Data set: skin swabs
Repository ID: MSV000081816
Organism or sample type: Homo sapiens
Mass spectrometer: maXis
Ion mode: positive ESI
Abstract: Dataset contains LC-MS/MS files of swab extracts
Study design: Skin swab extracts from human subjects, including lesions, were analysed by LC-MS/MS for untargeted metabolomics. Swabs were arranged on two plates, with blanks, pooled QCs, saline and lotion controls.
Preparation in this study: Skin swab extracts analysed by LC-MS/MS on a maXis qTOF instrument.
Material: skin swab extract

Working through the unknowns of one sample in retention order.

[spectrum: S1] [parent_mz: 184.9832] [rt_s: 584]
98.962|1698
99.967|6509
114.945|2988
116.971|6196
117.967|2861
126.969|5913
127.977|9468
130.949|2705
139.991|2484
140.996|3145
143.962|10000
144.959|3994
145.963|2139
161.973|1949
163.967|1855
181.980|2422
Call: Likely inorganic or metal-containing ion. A better scan would help confirm this. Estimated probability 0.72.

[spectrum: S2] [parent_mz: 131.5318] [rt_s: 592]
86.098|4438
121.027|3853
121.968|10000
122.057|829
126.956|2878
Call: Likely inorganic or metal-containing ion. A better scan would help confirm this. Estimated probability 0.70.

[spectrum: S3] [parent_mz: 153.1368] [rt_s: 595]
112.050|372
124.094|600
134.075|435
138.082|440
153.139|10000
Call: Tentative composition C9H17N2+. A better scan would help confirm this.

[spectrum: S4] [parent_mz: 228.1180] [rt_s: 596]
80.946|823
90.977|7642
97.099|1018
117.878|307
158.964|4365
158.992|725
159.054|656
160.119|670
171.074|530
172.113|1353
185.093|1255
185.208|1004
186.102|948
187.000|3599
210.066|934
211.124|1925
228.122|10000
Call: Tentative composition C9H19NNaO4+. Another ion of the same compound would help confirm this. Much of the strong signal is not assigned to this ion.

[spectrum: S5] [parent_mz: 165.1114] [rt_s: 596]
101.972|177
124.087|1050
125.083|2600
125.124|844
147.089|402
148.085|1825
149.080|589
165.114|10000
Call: Tentative composition C8H13N4+. A better scan would help confirm this. Estimated probability 0.77.
Annotated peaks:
- 165.114 C8H13N4+ (precursor)
- 148.085 C8H10N3+
- 125.083 C5H9N4+
- 124.087 C6H10N3+

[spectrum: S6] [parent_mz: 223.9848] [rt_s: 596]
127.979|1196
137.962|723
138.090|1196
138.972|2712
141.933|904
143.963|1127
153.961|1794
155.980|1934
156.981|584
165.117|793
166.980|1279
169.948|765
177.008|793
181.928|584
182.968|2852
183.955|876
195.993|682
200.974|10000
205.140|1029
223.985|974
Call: Likely inorganic or metal-containing ion. A better scan would help confirm this. Estimated probability 0.76.

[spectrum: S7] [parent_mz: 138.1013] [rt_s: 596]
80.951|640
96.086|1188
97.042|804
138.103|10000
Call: Tentative composition C7H12N3+. A better scan would help confirm this.

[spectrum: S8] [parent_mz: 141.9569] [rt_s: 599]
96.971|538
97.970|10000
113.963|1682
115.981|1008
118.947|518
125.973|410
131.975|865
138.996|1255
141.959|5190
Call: Likely inorganic or metal-containing ion. Estimated probability 0.80.

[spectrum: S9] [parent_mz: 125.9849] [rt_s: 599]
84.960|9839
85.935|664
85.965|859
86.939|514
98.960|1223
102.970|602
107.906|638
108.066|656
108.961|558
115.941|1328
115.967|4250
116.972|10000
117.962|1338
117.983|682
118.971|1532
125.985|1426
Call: Likely inorganic or metal-containing ion. Estimated probability 0.80.

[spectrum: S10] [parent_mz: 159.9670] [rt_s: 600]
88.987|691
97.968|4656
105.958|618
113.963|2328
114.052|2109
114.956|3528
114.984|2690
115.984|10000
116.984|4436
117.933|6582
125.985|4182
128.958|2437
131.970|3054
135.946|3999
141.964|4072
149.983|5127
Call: Likely inorganic or metal-containing ion. A better scan would help confirm this. Estimated probability 0.62.
